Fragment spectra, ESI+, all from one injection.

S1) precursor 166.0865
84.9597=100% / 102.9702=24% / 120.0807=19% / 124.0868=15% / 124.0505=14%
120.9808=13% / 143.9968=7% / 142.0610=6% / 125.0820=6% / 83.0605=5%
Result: The ion is C9H12NO2+. Much of the strong signal is not assigned to this ion. Eluted at 6.8 min.

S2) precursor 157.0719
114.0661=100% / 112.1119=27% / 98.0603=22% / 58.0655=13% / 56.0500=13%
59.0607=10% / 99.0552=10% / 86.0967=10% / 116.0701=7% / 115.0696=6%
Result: Likely formula C5H8N4O2 ([M+H]+, ion C5H9N4O2+). Confidence 0.90. Eluted at 9.5 min.
Peaks: 56.0500: C3H6N+; 58.0655: C3H8N+ (loss of C2HN3O2); 59.0607: C2H7N2+ (loss of C3H2N2O2); 99.0552: C4H7N2O+ (loss of CH2N2O); 114.0661: C4H8N3O+ (loss of HNCO)

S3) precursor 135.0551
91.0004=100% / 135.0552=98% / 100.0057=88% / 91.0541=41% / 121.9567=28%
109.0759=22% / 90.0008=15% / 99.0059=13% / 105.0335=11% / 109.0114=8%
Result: Best ion formula, uncertain: C7H7N2O+. This ion alone may not settle the call. Eluted at 8.3 min.

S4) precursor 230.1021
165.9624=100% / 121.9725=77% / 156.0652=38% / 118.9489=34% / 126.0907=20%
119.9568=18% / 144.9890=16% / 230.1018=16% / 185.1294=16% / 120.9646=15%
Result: No confident match or formula. Eluted at 7.7 min.

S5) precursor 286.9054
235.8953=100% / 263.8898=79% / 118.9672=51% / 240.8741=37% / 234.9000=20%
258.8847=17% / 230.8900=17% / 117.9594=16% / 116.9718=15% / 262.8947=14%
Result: Reads as inorganic or metal-containing ion. Confidence 0.80. Eluted at 11.8 min.

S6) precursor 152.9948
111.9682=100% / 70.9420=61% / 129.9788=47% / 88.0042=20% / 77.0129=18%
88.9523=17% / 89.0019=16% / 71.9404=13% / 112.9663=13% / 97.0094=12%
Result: Reads as inorganic or metal-containing ion. Confidence 0.80. Eluted at 12.1 min.

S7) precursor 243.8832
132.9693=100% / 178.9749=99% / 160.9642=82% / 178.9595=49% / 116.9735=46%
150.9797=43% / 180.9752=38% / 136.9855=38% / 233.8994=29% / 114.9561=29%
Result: Reads as inorganic or metal-containing ion. Confidence 0.80. Eluted at 11.9 min.

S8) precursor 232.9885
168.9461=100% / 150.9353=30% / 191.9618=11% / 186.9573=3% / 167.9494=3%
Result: Reads as inorganic or metal-containing ion. Confidence 0.80. Eluted at 8.9 min.

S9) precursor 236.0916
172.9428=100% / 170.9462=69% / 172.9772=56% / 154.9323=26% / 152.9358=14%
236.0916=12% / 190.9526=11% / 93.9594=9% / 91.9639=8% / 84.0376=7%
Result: Reads as inorganic or metal-containing ion. Confidence 0.80. Eluted at 8.7 min.

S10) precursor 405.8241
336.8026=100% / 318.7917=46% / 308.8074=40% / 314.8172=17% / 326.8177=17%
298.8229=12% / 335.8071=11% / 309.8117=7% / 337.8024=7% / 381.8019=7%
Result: Reads as inorganic or metal-containing ion. Confidence 0.80. Eluted at 12.1 min.

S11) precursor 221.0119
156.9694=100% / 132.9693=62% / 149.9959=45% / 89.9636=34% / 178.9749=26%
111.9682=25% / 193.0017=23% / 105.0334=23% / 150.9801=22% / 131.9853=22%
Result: Reads as inorganic or metal-containing ion. Confidence 0.80. Eluted at 12.0 min.

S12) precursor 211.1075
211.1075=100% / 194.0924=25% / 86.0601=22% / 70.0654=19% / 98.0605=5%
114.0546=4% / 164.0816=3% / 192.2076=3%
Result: The ion is C10H15N2O3+. Confidence 1.00. Eluted at 10.0 min.
Peaks: 70.0654: C4H8N+; 86.0601: C4H8NO+; 98.0605: C5H8NO+; 114.0546: C5H8NO2+ (loss of C5H7NO); 211.1075: C10H15N2O3+ (precursor)

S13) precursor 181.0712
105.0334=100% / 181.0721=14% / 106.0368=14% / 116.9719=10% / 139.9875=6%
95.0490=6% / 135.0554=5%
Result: Best ion formula, uncertain: C7H9N4O2+. This spectrum alone may not be enough to confirm it. Eluted at 11.0 min.

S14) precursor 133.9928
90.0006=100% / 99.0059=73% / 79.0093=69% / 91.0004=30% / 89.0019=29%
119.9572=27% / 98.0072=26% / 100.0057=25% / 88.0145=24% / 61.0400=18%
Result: Losses from the precursor: H2S to 100.0057. Eluted at 12.0 min.

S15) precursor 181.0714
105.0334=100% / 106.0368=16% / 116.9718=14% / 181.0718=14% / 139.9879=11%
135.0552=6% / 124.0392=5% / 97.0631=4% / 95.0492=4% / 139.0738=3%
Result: Best ion formula, uncertain: C7H9N4O2+. This spectrum alone may not be enough to confirm it. Eluted at 9.8 min.

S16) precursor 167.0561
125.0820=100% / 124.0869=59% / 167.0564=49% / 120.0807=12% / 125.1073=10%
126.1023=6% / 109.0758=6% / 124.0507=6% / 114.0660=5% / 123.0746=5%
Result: Best ion formula, uncertain: C6H7N4O2+. This spectrum alone may not be enough to confirm it. Much of the strong signal is not assigned to this ion. Eluted at 10.2 min.

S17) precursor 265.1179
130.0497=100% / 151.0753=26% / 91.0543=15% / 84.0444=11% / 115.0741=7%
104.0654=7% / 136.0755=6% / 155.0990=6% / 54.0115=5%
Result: Tentatively Phenylacetylglutamine, NC(=O)CCC(NC(=O)Cc1ccccc1)C(=O)O (C13H16N2O4, [M+H]+). Class: Carboxylic acids and derivatives. Confidence 0.51. Eluted at 7.4 min.
Peaks: 84.0444: C4H6NO+; 91.0543: C7H7+; 130.0497: C5H8NO3+; 136.0755: C8H10NO+; 151.0753: C9H11O2+
Possible structures for C13H16N2O4 [M+H]+ (probability): Phenylacetylglutamine, NC(=O)CCC(NC(=O)Cc1ccccc1)C(=O)O: 0.51; none of these: 0.49

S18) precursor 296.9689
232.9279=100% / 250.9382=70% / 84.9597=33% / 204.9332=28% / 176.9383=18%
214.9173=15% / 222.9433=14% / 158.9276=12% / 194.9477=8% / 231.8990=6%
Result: Reads as inorganic or metal-containing ion. Confidence 0.80. Eluted at 12.0 min.

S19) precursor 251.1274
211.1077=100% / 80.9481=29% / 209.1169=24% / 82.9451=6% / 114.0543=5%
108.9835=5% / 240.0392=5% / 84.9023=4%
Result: Losses from the precursor: C2H2O to 209.1169. By mass alone: 114.0543 C5H8NO2+. Eluted at 8.4 min.

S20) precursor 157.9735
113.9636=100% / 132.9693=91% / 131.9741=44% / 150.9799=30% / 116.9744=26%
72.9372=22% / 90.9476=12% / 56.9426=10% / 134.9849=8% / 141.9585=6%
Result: Reads as inorganic or metal-containing ion. Confidence 0.80. Eluted at 12.1 min.

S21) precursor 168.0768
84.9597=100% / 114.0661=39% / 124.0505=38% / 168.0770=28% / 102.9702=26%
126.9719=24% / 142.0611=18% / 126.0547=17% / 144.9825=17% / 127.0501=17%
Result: Best ion formula, uncertain: C7H10N3O2+. Eluted at 7.6 min.

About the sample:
MS platform: Q Exactive
Study design: Urine from children with or without type 1 diabetes and with normal weight or overweight was profiled by untargeted LC-MS/MS. The dataset served as a test set for Ion Identity Molecular Networking. Solvent blanks were included.
Sample metadata: method: C18 RP-UHPLC, positive mode, Q Exactive; run type: blank
Data set: IIN - Seed Urine Data
